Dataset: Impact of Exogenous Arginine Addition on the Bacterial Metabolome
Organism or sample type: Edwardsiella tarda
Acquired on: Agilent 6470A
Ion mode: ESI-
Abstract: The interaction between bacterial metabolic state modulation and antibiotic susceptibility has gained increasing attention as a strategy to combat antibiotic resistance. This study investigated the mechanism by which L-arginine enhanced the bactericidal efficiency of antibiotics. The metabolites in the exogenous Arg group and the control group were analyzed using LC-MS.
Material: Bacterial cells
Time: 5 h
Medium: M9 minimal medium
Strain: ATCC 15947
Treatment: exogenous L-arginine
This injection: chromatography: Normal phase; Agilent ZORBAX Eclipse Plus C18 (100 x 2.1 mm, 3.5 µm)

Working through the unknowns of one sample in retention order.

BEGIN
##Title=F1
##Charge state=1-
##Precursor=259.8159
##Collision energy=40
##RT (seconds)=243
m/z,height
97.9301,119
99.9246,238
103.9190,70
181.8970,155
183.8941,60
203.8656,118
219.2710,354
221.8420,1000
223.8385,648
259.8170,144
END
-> Reads as inorganic or metal-containing ion. Estimated probability 0.80.

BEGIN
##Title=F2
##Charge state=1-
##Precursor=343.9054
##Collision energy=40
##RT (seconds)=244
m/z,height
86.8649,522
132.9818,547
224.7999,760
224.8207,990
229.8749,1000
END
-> Reads as inorganic or metal-containing ion. Estimated probability 0.65. The spectrum may be mixed.

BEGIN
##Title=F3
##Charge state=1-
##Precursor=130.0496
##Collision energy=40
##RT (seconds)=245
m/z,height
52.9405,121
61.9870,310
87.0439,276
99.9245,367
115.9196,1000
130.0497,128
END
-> Losses from the precursor: C5H8 to 61.9870. The spectrum may be mixed.

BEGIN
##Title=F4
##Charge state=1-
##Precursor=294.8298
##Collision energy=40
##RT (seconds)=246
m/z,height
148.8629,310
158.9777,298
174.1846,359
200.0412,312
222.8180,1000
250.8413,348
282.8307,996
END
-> Reads as inorganic or metal-containing ion. Estimated probability 0.65. The spectrum may be mixed.

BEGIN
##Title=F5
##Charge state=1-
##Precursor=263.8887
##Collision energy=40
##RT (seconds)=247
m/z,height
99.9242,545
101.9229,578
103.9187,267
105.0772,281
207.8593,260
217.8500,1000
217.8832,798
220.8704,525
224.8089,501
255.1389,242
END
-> Reads as inorganic or metal-containing ion. Estimated probability 0.80. The spectrum may be mixed.

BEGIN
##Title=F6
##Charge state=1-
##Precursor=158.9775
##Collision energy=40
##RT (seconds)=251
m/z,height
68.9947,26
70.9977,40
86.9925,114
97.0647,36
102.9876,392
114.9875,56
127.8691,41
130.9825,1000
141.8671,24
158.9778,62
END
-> Probably not a sample metabolite as such: magnesium adduct ion, MgC3H3O6-. Estimated probability 0.86.

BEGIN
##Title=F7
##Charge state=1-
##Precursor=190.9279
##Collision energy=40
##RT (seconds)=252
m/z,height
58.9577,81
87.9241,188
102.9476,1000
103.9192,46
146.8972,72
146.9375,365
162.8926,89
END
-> Reads as inorganic or metal-containing ion. Estimated probability 0.80.

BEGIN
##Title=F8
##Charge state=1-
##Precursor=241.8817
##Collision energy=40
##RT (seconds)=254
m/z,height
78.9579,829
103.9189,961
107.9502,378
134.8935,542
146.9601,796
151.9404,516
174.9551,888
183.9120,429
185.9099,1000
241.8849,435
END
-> Reads as inorganic or metal-containing ion. Estimated probability 0.80. The spectrum may be mixed.
